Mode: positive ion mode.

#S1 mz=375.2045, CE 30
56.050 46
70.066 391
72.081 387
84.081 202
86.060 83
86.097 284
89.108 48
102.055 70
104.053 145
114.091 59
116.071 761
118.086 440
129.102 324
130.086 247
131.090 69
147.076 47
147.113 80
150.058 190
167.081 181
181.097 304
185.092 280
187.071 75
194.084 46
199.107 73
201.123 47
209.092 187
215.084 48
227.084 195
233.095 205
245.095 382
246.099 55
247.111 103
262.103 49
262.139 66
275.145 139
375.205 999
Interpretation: Formula candidates: C16H31N4O4S+ (100% of fragment height). Small ions: 147.113 C6H15N2O2+, 147.076 C5H11N2O3+, 118.086 C5H12NO2+, 116.071 C5H10NO2+, 102.055 C4H8NO2+, 89.108 C4H13N2+, 86.097 C5H12N+, 86.060 C4H8NO+, 84.081 C5H10N+, 72.081 C4H10N+, 70.066 C4H8N+, 56.050 C3H6N+. Commonly read as 86.097 (leucine or isoleucine immonium), 84.081 (lysine or pipecolate immonium), 70.066 (proline immonium), though other structures fit. It comes off at 6.6 min.

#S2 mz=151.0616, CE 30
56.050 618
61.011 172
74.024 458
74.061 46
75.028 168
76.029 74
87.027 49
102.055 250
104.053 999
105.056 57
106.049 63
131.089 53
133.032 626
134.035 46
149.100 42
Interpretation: Ion formula probably C6H7N4O+. Much of the strong signal is not assigned to this ion. It comes off at 6.6 min.

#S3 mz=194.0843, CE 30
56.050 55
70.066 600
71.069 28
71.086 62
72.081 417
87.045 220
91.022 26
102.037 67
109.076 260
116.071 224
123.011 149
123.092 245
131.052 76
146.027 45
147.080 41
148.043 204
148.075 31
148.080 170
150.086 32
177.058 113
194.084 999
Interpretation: C7H16NO3S+; most likely C7H15NO3S as [M+H]+. No structure assigned. Confidence 0.84. It comes off at 6.7 min.
Peak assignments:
  194.084 C7H16NO3S+ (precursor)
  177.058 C7H13O3S+ (loss of NH3)
  148.080 C6H14NOS+ (loss of CH2O2)
  148.043 C5H10NO2S+ (loss of C2H6O)
  146.027 C5H8NO2S+ (loss of C2H8O)
  131.052 C6H11OS+ (loss of CH5NO2)
  123.011 C3H7O3S+ (loss of C4H9N)
  116.071 C5H10NO2+ (loss of C2H6OS)
  102.037 C4H8NS+ (loss of C3H8O3)
  91.022 C3H7OS+
  87.045 C4H7O2+
  72.081 C4H10N+
  71.086 C5H11+
  70.066 C4H8N+
  56.050 C3H6N+

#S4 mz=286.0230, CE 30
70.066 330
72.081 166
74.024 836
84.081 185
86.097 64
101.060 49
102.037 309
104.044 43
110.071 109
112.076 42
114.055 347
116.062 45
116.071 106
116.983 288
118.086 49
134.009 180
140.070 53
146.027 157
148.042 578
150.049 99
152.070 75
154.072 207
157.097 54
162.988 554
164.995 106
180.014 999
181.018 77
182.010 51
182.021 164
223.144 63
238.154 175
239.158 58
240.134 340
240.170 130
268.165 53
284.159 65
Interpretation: Formula candidates: C7H12NO9S+ (77% of fragment height). If C7H12NO9S+: fragment formulas: 182.010 C7H4NO5+, 180.014 C4H6NO7+, 162.988 C4H3O7+, 154.072 C4H12NO5+, 146.027 C5H8NO2S+, 134.009 C3H4NO5+, 118.086 C5H12NO2+, 116.983 C3HO5+, 116.071 C5H10NO2+, 114.055 C5H8NO2+, 112.076 C6H10NO+, 102.037 C4H8NS+, 101.060 C5H9O2+, 84.081 C5H10N+, 74.024 C2H4NO2+, 72.081 C4H10N+, 70.066 C4H8N+. It comes off at 6.7 min.

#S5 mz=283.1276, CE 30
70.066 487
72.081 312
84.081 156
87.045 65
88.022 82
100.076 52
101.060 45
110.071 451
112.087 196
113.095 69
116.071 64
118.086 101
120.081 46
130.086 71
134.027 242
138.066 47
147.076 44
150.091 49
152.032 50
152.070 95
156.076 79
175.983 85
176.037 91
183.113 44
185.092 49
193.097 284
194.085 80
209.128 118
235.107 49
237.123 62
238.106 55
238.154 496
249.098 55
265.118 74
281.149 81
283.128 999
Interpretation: Precursor loses H2O to 265.118, CH3NO to 238.106, CH2O2 to 237.123, C2H2O3 to 209.128. Small ions: 147.076 C5H11N2O3+, 138.066 C6H8N3O+, 120.081 C8H10N+, 118.086 C5H12NO2+, 116.071 C5H10NO2+, 101.060 C5H9O2+, 87.045 C4H7O2+, 84.081 C5H10N+, 72.081 C4H10N+, 70.066 C4H8N+. Commonly read as 84.081 (lysine or pipecolate immonium), 70.066 (proline immonium), though other structures fit. It comes off at 6.6 min.

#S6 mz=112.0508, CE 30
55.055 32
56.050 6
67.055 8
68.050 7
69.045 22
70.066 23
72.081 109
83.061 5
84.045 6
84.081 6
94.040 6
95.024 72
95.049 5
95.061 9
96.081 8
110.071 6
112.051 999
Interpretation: C4H6N3O+; most likely C4H5N3O as [M+H]+. No structure assigned. It comes off at 6.6 min.

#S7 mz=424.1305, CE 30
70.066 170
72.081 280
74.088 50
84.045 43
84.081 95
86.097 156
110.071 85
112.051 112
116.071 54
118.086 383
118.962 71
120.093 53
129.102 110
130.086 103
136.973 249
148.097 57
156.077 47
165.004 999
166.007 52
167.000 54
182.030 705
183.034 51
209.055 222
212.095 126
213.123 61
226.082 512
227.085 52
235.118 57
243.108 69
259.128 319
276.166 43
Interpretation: Small ions: 148.097 C6H14NO3+, 118.086 C5H12NO2+, 116.071 C5H10NO2+, 86.097 C5H12N+, 84.081 C5H10N+, 72.081 C4H10N+, 70.066 C4H8N+. Commonly read as 86.097 (leucine or isoleucine immonium), 70.066 (proline immonium), though other structures fit. It comes off at 6.6 min.

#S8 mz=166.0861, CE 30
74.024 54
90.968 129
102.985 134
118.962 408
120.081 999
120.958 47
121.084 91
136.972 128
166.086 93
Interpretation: The ion is C9H12NO2+. Confidence 1.00. It comes off at 6.6 min.
Possible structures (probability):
  Cinnamic acid, O=C(O)C=Cc1ccccc1 as [M+NH4]+: 30%
  Phenylalanine, NC(Cc1ccccc1)C(=O)O as [M+H]+: 9%
  something else: 61%
Peak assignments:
  166.086 C9H12NO2+ (precursor)
  120.081 C8H10N+ (loss of CH2O2)
  74.024 C2H4NO2+ (loss of C7H8)

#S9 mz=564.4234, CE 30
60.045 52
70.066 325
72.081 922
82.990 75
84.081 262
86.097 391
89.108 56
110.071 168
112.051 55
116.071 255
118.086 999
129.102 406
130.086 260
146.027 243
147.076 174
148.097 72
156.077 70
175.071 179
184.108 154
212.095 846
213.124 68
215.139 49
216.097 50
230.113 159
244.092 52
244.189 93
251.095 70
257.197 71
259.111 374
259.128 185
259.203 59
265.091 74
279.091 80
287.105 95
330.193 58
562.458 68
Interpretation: Small ions: 156.077 C6H10N3O2+, 148.097 C6H14NO3+, 147.076 C5H11N2O3+, 118.086 C5H12NO2+, 116.071 C5H10NO2+, 89.108 C4H13N2+, 86.097 C5H12N+, 84.081 C5H10N+, 72.081 C4H10N+, 70.066 C4H8N+, 60.045 C2H6NO+. Commonly read as 86.097 (leucine or isoleucine immonium), 84.081 (lysine or pipecolate immonium), 70.066 (proline immonium), though other structures fit. It comes off at 6.7 min.

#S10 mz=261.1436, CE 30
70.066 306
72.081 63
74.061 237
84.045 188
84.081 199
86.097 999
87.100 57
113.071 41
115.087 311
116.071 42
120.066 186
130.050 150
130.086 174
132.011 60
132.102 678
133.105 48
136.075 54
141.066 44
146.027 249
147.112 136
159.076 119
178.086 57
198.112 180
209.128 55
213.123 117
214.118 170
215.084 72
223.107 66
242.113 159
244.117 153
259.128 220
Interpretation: Tentatively gamma-Glutamylleucine, CC(C)CC(NC(=O)CCC(N)C(=O)O)C(=O)O or a related isomer (C11H20N2O5, [M+H]+). Confidence 0.54. It comes off at 6.7 min.
Possible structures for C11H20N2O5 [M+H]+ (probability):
  gamma-Glutamylleucine, CC(C)CC(NC(=O)CCC(N)C(=O)O)C(=O)O: 9%
  gamma-Glu-Ile, CCC(C)C(NC(=O)CCC(N)C(=O)O)C(=O)O: 8%
  something else: 83%
Peak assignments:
  244.117 C11H18NO5+ (loss of NH3)
  213.123 C10H17N2O3+ (loss of CH4O2)
  198.112 C10H16NO3+ (loss of CH5NO2)
  178.086 C10H12NO2+ (loss of CH9NO3)
  159.076 C6H11N2O3+
  147.112 C6H15N2O2+
  141.066 C6H9N2O2+
  136.075 C8H10NO+
  132.102 C6H14NO2+
  130.086 C6H12NO2+
  130.050 C5H8NO3+
  120.066 C4H10NO3+
  116.071 C5H10NO2+
  115.087 C5H11N2O+
  113.071 C5H9N2O+
  86.097 C5H12N+
  84.081 C5H10N+
  84.045 C4H6NO+
  74.061 C3H8NO+
  72.081 C4H10N+
  70.066 C4H8N+

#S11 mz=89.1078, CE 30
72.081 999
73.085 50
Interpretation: C4H13N2+; most likely C4H12N2 as [M+H]+. No structure assigned. Confidence 0.88. It comes off at 6.7 min.
Possible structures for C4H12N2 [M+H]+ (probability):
  Putrescine, NCCCCN: 45%
  something else: 55%
Peak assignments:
  72.081 C4H10N+ (loss of NH3)

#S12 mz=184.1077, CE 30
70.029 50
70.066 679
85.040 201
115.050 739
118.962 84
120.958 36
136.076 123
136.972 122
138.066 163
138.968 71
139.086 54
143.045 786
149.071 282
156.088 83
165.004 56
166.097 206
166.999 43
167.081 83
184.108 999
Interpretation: The ion is C8H14N3O2+. Confidence 0.94. It comes off at 6.7 min.
Peak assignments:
  184.108 C8H14N3O2+ (precursor)
  167.081 C8H11N2O2+ (loss of NH3)
  166.097 C8H12N3O+ (loss of H2O)
  149.071 C8H9N2O+ (loss of H2O + NH3)
  139.086 C7H11N2O+ (loss of CH3NO)
  138.066 C6H8N3O+ (loss of C2H6O)
  115.050 C4H7N2O2+ (loss of C4H7N)
  85.040 C3H5N2O+ (loss of C5H9NO)
  70.066 C4H8N+
  70.029 C3H4NO+

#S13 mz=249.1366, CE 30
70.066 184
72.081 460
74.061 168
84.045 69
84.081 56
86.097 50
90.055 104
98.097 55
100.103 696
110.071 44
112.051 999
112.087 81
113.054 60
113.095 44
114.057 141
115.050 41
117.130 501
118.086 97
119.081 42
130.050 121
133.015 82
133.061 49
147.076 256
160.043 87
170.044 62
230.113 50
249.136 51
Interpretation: Small ions: 118.086 C5H12NO2+, 98.097 C6H12N+, 90.055 C3H8NO2+, 84.081 C5H10N+, 84.045 C4H6NO+, 74.061 C3H8NO+, 72.081 C4H10N+, 70.066 C4H8N+. Commonly read as 70.066 (proline immonium), though other structures fit. It comes off at 6.7 min.

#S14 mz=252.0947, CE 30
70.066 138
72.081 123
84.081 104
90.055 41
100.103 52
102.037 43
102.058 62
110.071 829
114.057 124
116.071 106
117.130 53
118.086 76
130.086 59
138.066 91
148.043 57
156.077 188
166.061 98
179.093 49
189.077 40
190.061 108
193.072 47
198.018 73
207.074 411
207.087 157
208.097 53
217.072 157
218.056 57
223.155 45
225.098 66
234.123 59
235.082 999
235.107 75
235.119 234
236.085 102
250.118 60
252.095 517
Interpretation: Ion formula probably C9H15N3NaO4+. This ion alone may not settle the call. Confidence 0.71. It comes off at 6.7 min.
Peak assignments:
  252.095 C9H15N3NaO4+ (precursor)
  207.074 C8H12N2NaO3+ (loss of CH3NO)
  166.061 C7H8N3O2+ (loss of C2H7NaO2)
  156.077 C6H10N3O2+ (loss of C3H5NaO2)
  138.066 C6H8N3O+
  130.086 C6H12NO2+
  118.086 C5H12NO2+
  116.071 C5H10NO2+
  110.071 C5H8N3+
  90.055 C3H8NO2+
  84.081 C5H10N+
  72.081 C4H10N+
  70.066 C4H8N+

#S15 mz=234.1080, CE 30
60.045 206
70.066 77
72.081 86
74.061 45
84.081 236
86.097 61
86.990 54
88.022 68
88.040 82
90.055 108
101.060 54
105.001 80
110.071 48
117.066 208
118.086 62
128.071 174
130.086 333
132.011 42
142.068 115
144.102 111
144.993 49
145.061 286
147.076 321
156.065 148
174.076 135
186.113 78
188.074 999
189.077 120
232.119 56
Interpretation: The ion is C8H16N3O5+. This ion alone may not settle the call. Confidence 0.95. It comes off at 6.6 min.
Peak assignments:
  174.076 C7H12NO4+ (loss of CH4N2O)
  156.065 C7H10NO3+ (loss of CH6N2O2)
  147.076 C5H11N2O3+ (loss of C3H5NO2)
  145.061 C5H9N2O3+ (loss of C3H7NO2)
  144.102 C7H14NO2+ (loss of CH2N2O3)
  130.086 C6H12NO2+
  128.071 C6H10NO2+
  118.086 C5H12NO2+
  117.066 C4H9N2O2+
  110.071 C5H8N3+
  101.060 C5H9O2+
  90.055 C3H8NO2+
  88.040 C3H6NO2+
  86.097 C5H12N+
  84.081 C5H10N+
  74.061 C3H8NO+
  72.081 C4H10N+
  70.066 C4H8N+
  60.045 C2H6NO+

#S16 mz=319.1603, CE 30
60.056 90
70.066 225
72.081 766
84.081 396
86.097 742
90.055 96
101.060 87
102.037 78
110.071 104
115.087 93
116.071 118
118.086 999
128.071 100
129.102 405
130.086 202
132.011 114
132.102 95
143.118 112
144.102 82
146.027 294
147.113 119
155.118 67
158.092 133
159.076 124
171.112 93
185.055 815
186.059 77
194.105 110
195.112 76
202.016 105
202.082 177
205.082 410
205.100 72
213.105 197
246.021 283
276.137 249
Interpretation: Ion formula probably C12H23N4O6+. This ion alone may not settle the call. Confidence 0.72. It comes off at 6.6 min.
Peak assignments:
  205.082 C7H13N2O5+
  202.082 C7H12N3O4+
  195.112 C10H15N2O2+
  194.105 C10H14N2O2+•
  185.055 C7H9N2O4+
  171.112 C8H15N2O2+
  159.076 C6H11N2O3+
  158.092 C6H12N3O2+
  155.118 C8H15N2O+
  147.113 C6H15N2O2+
  144.102 C7H14NO2+
  143.118 C7H15N2O+
  132.102 C6H14NO2+
  130.086 C6H12NO2+
  129.102 C6H13N2O+
  128.071 C6H10NO2+
  118.086 C5H12NO2+
  116.071 C5H10NO2+
  115.087 C5H11N2O+
  110.071 C5H8N3+
  101.060 C5H9O2+
  90.055 C3H8NO2+
  86.097 C5H12N+
  84.081 C5H10N+
  72.081 C4H10N+
  70.066 C4H8N+

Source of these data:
Sample origin: Mus musculus gut microbiota
Acquired on: Thermo Q Exactive Orbitrap
Material: culture medium of fecal microbiota
Method: HILIC positive mode
Time: 24 h
Dose: 4 g/L
Treatment: 13C-cellulose
Sample: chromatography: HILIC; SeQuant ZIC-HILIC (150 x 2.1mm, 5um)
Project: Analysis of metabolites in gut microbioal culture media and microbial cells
